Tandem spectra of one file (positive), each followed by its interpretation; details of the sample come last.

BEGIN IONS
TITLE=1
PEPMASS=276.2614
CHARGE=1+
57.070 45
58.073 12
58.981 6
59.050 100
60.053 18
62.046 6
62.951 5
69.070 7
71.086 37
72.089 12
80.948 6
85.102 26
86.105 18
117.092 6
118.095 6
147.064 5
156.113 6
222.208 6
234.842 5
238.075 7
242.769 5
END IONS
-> Ion C16H35O3+, likely [M+H]+ of C16H34O3; structure open. The selected precursor is its M+1 isotope peak. (p = 0.92). RT 370 s. CE 35.

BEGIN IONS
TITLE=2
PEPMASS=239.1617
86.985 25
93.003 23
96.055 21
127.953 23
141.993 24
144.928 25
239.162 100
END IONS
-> Reads as siloxane background ion. A better scan would help confirm this. (p = 0.93) The spectrum may be mixed. RT 374 s. CE 35.

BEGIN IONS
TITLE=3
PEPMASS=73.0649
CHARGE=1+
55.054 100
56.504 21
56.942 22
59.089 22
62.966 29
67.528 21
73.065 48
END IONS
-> Ion C4H9O+, likely [M+H]+ of C4H8O; structure open. RT 375 s. CE 35.

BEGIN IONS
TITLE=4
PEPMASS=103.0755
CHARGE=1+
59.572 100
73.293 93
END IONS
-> Tentative composition C5H11O2+. A better scan would help confirm this. Much of the strong signal is not assigned to this ion. RT 373 s. CE 35.

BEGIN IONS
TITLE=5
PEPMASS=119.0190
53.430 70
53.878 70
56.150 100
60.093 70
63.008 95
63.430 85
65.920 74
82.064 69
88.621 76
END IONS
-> Probably not a sample metabolite as such: magnesium adduct ion, MgC2H7O4+. A better scan would help confirm this. (p = 0.71). RT 374 s. CE 35.

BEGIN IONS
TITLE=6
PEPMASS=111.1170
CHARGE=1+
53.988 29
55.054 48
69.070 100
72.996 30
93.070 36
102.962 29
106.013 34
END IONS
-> Ion formula C8H15+; adduct and structure open. A better scan would help confirm this. RT 378 s. CE 35.

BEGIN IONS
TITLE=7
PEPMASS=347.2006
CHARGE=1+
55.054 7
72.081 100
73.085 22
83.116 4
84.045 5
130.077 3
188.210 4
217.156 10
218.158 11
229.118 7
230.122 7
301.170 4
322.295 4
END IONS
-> Ion C15H28N3O6+, likely [M+H]+ of C15H27N3O6; structure open. The selected precursor is its M+1 isotope peak. (p = 0.92). RT 368 s. CE 35.

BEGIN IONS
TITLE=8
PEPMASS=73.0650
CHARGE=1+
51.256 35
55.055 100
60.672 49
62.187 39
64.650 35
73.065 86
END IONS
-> Ion formula C4H9O+; adduct and structure open. A better scan would help confirm this. RT 369 s. CE 35.

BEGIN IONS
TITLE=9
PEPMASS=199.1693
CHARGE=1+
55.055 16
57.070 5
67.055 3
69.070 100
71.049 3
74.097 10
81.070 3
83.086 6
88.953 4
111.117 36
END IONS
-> Ion C12H23O2+, likely [M+H]+ of C12H22O2; structure open. (p = 0.87). RT 372 s. CE 35.
Annotated peaks: 55.055: C4H7+ | 57.070: C4H9+ | 69.070: C5H9+ | 83.086: C6H11+ | 111.117: C8H15+ (C4H8O2 lost)

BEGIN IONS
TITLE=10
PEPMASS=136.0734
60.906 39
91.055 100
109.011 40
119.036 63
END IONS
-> Ion formula C6H11NNaO+; adduct and structure open. Another ion of the same compound would help confirm this. RT 369 s. CE 35.

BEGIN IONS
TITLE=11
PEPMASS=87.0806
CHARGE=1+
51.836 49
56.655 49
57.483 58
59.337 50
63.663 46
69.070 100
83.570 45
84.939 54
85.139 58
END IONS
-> Ion formula C5H11O+; adduct and structure open. Much of the strong signal is not assigned to this ion. RT 373 s. CE 35.

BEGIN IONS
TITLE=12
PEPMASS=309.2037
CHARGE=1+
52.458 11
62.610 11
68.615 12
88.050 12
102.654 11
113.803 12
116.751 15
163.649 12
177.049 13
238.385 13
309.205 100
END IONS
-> Ion formula C16H30NaO4+; adduct and structure open. Another ion of the same compound would help confirm this. RT 376 s. CE 35.

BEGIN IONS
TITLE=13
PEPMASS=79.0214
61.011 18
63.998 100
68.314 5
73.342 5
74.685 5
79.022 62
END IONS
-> Best structure, with high confidence: Dimethyl sulfoxide, C[S+](C)[O-] (C2H6OS, [M+H]+). (p = 0.90). RT 369 s. CE 35.
Annotated peaks: 61.011: C2H5S+ (H2O lost) | 79.022: C2H7OS+ (precursor)
Chance of each structure for C2H6OS [M+H]+: 90% Dimethyl sulfoxide, C[S+](C)[O-] | 10% none of these

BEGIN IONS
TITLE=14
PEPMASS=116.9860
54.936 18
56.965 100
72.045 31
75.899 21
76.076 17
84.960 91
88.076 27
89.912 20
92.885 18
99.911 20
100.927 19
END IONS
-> Reads as inorganic or metal-containing ion. A better scan would help confirm this. (p = 0.78). RT 375 s. CE 35.

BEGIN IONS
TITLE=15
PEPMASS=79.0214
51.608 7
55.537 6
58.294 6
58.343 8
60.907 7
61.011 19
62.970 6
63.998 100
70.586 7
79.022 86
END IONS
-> Likely Dimethyl sulfoxide, C[S+](C)[O-] or a close isomer (C2H6OS, [M+H]+). (p = 0.81). RT 374 s. CE 35.
Annotated peaks: 61.011: C2H5S+ (H2O lost) | 79.022: C2H7OS+ (precursor)
Chance of each structure for C2H6OS [M+H]+: 48% Dimethyl sulfoxide, C[S+](C)[O-] | 9% 2-Mercaptoethanol, OCCS | 43% none of these

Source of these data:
Organism: Vibrio cholerae
Instrument: Thermo Fusion Orbitrap
Material: bacterial cells
Strain: N16961 background
Method: rp pos
Sample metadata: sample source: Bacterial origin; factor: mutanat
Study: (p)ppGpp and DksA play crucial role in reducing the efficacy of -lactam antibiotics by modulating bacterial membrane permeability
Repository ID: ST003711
